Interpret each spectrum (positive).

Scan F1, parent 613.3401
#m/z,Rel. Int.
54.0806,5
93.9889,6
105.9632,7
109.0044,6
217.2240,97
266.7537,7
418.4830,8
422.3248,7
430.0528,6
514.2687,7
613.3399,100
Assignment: The ion is C26H54NaO14+. Another ion of the same compound would help confirm this. tR 4.1 min.

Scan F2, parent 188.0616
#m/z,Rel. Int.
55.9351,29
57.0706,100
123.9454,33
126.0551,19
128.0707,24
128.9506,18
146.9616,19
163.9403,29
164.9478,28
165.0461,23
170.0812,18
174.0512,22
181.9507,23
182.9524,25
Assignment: Unassigned. tR 4.3 min.

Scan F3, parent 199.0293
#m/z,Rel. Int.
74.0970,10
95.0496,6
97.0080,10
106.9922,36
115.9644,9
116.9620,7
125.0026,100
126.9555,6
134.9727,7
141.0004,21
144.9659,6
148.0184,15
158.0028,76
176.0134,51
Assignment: No confident match or formula. tR 4.3 min.

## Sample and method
This injection: method: laboratory 8; run type: blank
Project: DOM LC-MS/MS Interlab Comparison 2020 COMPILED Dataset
